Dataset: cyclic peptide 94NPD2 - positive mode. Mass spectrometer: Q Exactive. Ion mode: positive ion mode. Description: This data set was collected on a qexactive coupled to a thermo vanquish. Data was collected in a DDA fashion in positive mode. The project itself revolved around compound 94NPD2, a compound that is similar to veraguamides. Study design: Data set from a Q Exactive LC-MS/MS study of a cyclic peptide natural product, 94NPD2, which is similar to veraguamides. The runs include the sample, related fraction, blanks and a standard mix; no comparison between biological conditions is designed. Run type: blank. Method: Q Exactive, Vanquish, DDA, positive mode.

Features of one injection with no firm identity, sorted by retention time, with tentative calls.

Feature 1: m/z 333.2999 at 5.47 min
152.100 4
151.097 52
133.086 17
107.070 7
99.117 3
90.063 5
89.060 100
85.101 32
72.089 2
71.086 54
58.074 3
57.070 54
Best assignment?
Tentatively 2-[2-(2-tridecoxyethoxy)ethoxy]ethanol, CCCCCCCCCCCCCOCCOCCOCCO or a related isomer (C19H40O4, [M+H]+).
Assigned peaks: 57.070: C4H9+; 71.086: C5H11+; 85.101: C6H13+; 107.070: C4H11O3+; 151.097: C6H15O4+ loss of C13H26
Candidates for C19H40O4 [M+H]+, with the chance of each: 2-[2-(2-tridecoxyethoxy)ethoxy]ethanol, CCCCCCCCCCCCCOCCOCCOCCO 0.65; 2-[2-[2-(11-methyldodecoxy)ethoxy]ethoxy]ethanol, CC(C)CCCCCCCCCCOCCOCCOCCO 0.04; other 0.31

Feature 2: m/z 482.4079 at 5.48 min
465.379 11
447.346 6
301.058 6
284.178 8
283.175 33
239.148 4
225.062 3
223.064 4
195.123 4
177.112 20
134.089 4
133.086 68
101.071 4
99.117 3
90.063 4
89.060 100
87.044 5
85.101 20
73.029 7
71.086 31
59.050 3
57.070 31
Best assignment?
Likely formula C25H52O7 ([M+NH4]+, ion C25H56NO7+). Likely class: Organooxygen compounds.
Assigned peaks: 57.070: C4H9+; 71.086: C5H11+; 73.029: C3H5O2+; 85.101: C6H13+; 87.044: C4H7O2+; 283.175: C12H27O7+ loss of C13H29N; 465.379: C25H53O7+ loss of NH3
Candidates for C25H52O7 [M+NH4]+, with the chance of each: CCCCCCCCCCCCCOCCOCCOCCOCCOCCOCCO 0.28; CCCCCCCCCCCC(C)OCCOCCOCCOCCOCCOCCO (in silico) 0.06; other 0.66

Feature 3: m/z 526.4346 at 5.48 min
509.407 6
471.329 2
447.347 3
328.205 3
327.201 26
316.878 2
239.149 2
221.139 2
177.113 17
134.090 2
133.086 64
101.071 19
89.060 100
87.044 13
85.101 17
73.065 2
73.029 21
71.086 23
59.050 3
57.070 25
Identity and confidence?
Tentatively CCCCCCCCCCCCCOCCOCCOCCOCCOCCOCCOCCO or a related isomer (C27H56O8, [M+NH4]+).
Assigned peaks: 57.070: C4H9+; 71.086: C5H11+; 73.029: C3H5O2+; 85.101: C6H13+; 87.044: C4H7O2+; 327.201: C14H31O8+ loss of C13H29N; 509.407: C27H57O8+ loss of NH3
Candidates for C27H56O8 [M+NH4]+, with the chance of each: CCCCCCCCCCCCCOCCOCCOCCOCCOCCOCCOCCO 0.69; CC(C)CCCCCCCCCCOCCOCCOCCOCCOCCOCCOCCO 0.04; other 0.27

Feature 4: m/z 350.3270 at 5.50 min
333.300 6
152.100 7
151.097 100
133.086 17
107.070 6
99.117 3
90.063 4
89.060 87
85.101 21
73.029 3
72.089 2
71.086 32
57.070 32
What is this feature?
Tentatively 2-[2-(2-tridecoxyethoxy)ethoxy]ethanol, CCCCCCCCCCCCCOCCOCCOCCO or a related isomer (C19H40O4, [M+NH4]+). Likely class: Organooxygen compounds.
Assigned peaks: 57.070: C4H9+; 71.086: C5H11+; 85.101: C6H13+; 107.070: C4H11O3+; 151.097: C6H15O4+ loss of C13H29N; 333.300: C19H41O4+ loss of NH3
Candidates for C19H40O4 [M+NH4]+, with the chance of each: 2-[2-(2-tridecoxyethoxy)ethoxy]ethanol, CCCCCCCCCCCCCOCCOCCOCCO 0.59; 2-[2-[2-(11-methyldodecoxy)ethoxy]ethoxy]ethanol, CC(C)CCCCCCCCCCOCCOCCOCCO 0.07; other 0.34

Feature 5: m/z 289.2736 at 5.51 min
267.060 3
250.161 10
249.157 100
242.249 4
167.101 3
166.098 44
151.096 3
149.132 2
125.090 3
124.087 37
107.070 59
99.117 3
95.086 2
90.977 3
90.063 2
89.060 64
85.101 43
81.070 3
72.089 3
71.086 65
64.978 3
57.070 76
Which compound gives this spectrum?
Likely formula C17H36O3 ([M+H]+, ion C17H37O3+). This scan alone may not settle the call.
Assigned peaks: 57.070: C4H9+; 71.086: C5H11+; 85.101: C6H13+; 107.070: C4H11O3+ loss of C13H26
Candidates for C17H36O3 [M+H]+, with the chance of each: 2-(2-tridecoxyethoxy)ethanol, CCCCCCCCCCCCCOCCOCCO 0.41; other 0.59

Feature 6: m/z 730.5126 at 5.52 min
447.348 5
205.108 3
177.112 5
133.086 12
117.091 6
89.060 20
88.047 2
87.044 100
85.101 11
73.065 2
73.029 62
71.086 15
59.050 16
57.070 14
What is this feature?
Ion formula probably C40H68N5O7+. This ion alone may not settle the call.
Assigned peaks: 57.070: C4H9+; 59.050: C3H7O+; 71.086: C5H11+; 73.029: C3H5O2+; 85.101: C6H13+; 87.044: C4H7O2+; 117.091: C6H13O2+

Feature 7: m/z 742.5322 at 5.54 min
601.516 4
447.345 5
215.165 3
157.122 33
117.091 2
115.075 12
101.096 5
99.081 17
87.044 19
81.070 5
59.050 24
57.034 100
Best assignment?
Fragments with one fitting formula: 87.044 C4H7O2+, 81.070 C6H9+, 59.050 C3H7O+, 57.034 C3H5O+.

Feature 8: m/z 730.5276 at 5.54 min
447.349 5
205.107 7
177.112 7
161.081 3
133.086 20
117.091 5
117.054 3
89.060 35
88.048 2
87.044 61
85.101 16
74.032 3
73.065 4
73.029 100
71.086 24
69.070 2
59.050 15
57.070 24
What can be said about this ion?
Fragments with one fitting formula: 89.060 C4H9O2+, 87.044 C4H7O2+, 85.101 C6H13+, 73.029 C3H5O2+, 71.086 C5H11+, 59.050 C3H7O+, 57.070 C4H9+. Commonly read as 89.060 (polyethylene glycol unit), though other structures fit.

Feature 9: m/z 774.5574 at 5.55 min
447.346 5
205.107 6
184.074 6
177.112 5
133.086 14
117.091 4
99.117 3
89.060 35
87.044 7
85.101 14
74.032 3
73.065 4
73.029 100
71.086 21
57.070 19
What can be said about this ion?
Ion formula probably C38H80NO14+.
Assigned peaks: 57.070: C4H9+; 71.086: C5H11+; 73.029: C3H5O2+; 73.065: C4H9O+; 85.101: C6H13+; 87.044: C4H7O2+; 89.060: C4H9O2+; 117.091: C6H13O2+; 133.086: C6H13O3+; 177.112: C8H17O4+; 205.107: C9H17O5+
Candidates for C38H76O14 [M+NH4]+, with the chance of each: CCCCCCCCCCCCCOCCOCCOCCOCCOCCOCCOCCOCCOCCOCCOCCOCCOC=O (in silico) 0.08; CCCCCCCCCCCCCOCCOCCOCCOCCOCCOCCOCCOCCOCCOCCOCCOCCC(=O)O 0.04; other 0.88

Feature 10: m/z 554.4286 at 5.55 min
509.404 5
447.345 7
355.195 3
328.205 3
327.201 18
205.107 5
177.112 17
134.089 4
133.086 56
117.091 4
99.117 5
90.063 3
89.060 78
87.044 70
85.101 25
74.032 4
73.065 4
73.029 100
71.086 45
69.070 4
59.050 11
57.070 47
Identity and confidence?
Likely formula C28H56O9 ([M+NH4]+, ion C28H60NO9+). This scan alone may not settle the call.
Assigned peaks: 57.070: C4H9+; 59.050: C3H7O+; 71.086: C5H11+; 73.029: C3H5O2+; 85.101: C6H13+; 87.044: C4H7O2+; 89.060: C4H9O2+; 99.117: C7H15+; 133.086: C6H13O3+; 177.112: C8H17O4+; 205.107: C9H17O5+; 327.201: C14H31O8+; 509.404: C27H57O8+ loss of CH3NO
Candidates for C28H56O9 [M+NH4]+, with the chance of each: CCCCCCCCCCCCCC(=O)OCCOCCOCCOCCOCCOCCOCCO 0.06; CCCCCCCCCCCCOCCOCCOCCOCCOCCOCCOCCC(=O)OC 0.05; other 0.89

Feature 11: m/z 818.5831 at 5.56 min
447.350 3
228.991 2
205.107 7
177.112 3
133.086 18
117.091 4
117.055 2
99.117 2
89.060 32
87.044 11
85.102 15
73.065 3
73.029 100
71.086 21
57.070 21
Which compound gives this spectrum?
Ion formula probably C40H84NO15+.
Assigned peaks: 57.070: C4H9+; 71.086: C5H11+; 73.029: C3H5O2+; 85.102: C6H13+; 87.044: C4H7O2+; 89.060: C4H9O2+; 133.086: C6H13O3+; 205.107: C9H17O5+
Candidates for C40H80O15 [M+NH4]+, with the chance of each: CCCCCCCCCCCCOCCOCCOCCOCCOCCOCCOCCOCCOCCOCCOCCOCCOCCC(=O)OC 0.06; CCCCCCCCCCCCCOCCOCCOCCOCCOCCOCCOCCOCCOCCOCCOCCOCCOCCC(=O)O 0.04; other 0.90

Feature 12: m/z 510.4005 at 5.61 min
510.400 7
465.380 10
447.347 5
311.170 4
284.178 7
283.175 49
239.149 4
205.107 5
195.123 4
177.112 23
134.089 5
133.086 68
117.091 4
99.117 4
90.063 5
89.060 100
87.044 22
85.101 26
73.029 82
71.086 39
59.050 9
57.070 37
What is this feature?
Likely formula C26H52O8 ([M+NH4]+, ion C26H56NO8+).
Assigned peaks: 57.070: C4H9+; 59.050: C3H7O+; 71.086: C5H11+; 73.029: C3H5O2+; 85.101: C6H13+; 87.044: C4H7O2+; 89.060: C4H9O2+; 99.117: C7H15+; 133.086: C6H13O3+; 177.112: C8H17O4+; 195.123: C8H19O5+; 205.107: C9H17O5+; 239.149: C10H23O6+; 283.175: C12H27O7+; 311.170: C13H27O8+ loss of C13H29N; 465.380: C25H53O7+ loss of CH3NO; 510.400: C26H56NO8+ precursor
Candidates for C26H52O8 [M+NH4]+, with the chance of each: CCCCCCCCCCCCCC(=O)OCCOCCOCCOCCOCCOCCO 0.30; other 0.70

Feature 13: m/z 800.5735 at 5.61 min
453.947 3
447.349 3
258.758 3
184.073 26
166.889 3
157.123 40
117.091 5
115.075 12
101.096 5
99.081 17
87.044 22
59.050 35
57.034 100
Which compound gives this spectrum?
Fragments with one fitting formula: 87.044 C4H7O2+, 59.050 C3H7O+, 57.034 C3H5O+.

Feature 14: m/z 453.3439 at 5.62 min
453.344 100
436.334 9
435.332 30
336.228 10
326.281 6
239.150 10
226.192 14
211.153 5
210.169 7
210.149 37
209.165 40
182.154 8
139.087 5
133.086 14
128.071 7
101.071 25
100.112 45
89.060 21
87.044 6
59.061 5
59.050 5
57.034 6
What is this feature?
Ion formula probably C24H45N4O4+.
Assigned peaks: 57.034: C3H5O+; 59.050: C3H7O+; 59.061: C2H7N2+; 87.044: C4H7O2+; 100.112: C6H14N+; 101.071: C4H9N2O+; 128.071: C6H10NO2+; 139.087: C7H11N2O+; 182.154: C11H20NO+; 209.165: C12H21N2O+; 210.149: C12H20NO2+; 226.192: C12H24N3O+; 239.150: C11H19N4O2+; 326.281: C18H36N3O2+ loss of C6H9NO2; 336.228: C18H30N3O3+ loss of C6H15NO; 435.332: C24H43N4O3+ loss of H2O; 453.344: C24H45N4O4+ precursor

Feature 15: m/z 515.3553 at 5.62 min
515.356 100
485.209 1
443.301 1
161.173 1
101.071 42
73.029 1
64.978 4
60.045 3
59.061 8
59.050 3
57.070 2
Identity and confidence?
Composition C26H52NaO8+; not identified further. This ion alone may not settle the call.

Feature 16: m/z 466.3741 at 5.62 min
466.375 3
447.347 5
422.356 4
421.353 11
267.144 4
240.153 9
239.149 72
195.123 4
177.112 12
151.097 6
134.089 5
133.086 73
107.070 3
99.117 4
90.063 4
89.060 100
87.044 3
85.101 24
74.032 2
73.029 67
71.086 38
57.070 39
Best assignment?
Ion formula probably C24H52NO7+. The call may need more than this one scan.
Assigned peaks: 57.070: C4H9+; 71.086: C5H11+; 73.029: C3H5O2+; 85.101: C6H13+; 151.097: C6H15O4+; 195.123: C8H19O5+; 239.149: C10H23O6+; 267.144: C11H23O7+ loss of C13H29N; 421.353: C23H49O6+ loss of CH3NO; 466.375: C24H52NO7+ precursor

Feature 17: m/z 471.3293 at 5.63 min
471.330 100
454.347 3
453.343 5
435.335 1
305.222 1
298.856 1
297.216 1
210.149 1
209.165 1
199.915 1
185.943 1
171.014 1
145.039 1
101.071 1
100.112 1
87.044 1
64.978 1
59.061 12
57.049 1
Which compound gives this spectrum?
Fragments with one fitting formula: 101.071 C4H9N2O+, 100.112 C6H14N+, 87.044 C4H7O2+, 59.061 C2H7N2+.

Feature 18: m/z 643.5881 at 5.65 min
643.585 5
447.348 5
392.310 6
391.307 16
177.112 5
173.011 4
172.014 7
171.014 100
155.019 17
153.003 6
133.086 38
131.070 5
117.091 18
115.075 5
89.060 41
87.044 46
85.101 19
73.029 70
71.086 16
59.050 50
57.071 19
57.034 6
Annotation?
Fragments with one fitting formula: 89.060 C4H9O2+, 87.044 C4H7O2+, 85.101 C6H13+, 73.029 C3H5O2+, 71.086 C5H11+, 59.050 C3H7O+, 57.071 C4H9+, 57.034 C3H5O+. Commonly read as 89.060 (polyethylene glycol unit), though other structures fit.

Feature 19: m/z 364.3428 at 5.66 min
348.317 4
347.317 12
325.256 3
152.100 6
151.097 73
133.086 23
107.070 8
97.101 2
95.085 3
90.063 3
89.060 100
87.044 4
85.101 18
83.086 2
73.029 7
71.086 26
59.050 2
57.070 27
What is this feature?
Likely 2-[2-(2-tetradecoxyethoxy)ethoxy]ethanol, CCCCCCCCCCCCCCOCCOCCOCCO or a close isomer (C20H42O4, [M+NH4]+). Likely class: Organooxygen compounds.
Assigned peaks: 57.070: C4H9+; 71.086: C5H11+; 73.029: C3H5O2+; 85.101: C6H13+; 87.044: C4H7O2+; 107.070: C4H11O3+; 151.097: C6H15O4+; 347.317: C20H43O4+ loss of NH3
Candidates for C20H42O4 [M+NH4]+, with the chance of each: 2-[2-(2-tetradecoxyethoxy)ethoxy]ethanol, CCCCCCCCCCCCCCOCCOCCOCCO 0.70; other 0.30

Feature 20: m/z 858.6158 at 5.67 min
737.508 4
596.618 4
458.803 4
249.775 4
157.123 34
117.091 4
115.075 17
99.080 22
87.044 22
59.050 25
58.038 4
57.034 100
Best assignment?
Ion formula probably C43H88NO15+.
Assigned peaks: 57.034: C3H5O+; 59.050: C3H7O+; 87.044: C4H7O2+; 99.080: C6H11O+; 115.075: C6H11O2+; 117.091: C6H13O2+; 157.123: C9H17O2+

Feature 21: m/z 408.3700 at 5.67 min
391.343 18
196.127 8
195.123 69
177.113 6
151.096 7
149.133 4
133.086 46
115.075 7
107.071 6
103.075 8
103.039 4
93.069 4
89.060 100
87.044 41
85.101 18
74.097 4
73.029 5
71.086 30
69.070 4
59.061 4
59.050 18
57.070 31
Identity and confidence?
Tentatively 2-[2-[2-(2-tetradecoxyethoxy)ethoxy]ethoxy]ethanol, CCCCCCCCCCCCCCOCCOCCOCCOCCO or a related isomer (C22H46O5, [M+NH4]+). Likely class: Organooxygen compounds.
Assigned peaks: 57.070: C4H9+; 59.050: C3H7O+; 71.086: C5H11+; 73.029: C3H5O2+; 85.101: C6H13+; 87.044: C4H7O2+; 103.075: C5H11O2+; 107.071: C4H11O3+; 115.075: C6H11O2+; 151.096: C6H15O4+; 195.123: C8H19O5+; 391.343: C22H47O5+ loss of NH3
Candidates for C22H46O5 [M+NH4]+, with the chance of each: 2-[2-[2-(2-tetradecoxyethoxy)ethoxy]ethoxy]ethanol, CCCCCCCCCCCCCCOCCOCCOCCOCCO 0.60; other 0.40

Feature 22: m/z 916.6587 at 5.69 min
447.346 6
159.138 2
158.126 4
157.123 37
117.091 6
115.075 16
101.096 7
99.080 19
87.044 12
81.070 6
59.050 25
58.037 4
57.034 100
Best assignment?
Fragments with one fitting formula: 87.044 C4H7O2+, 81.070 C6H9+, 59.050 C3H7O+, 57.034 C3H5O+.
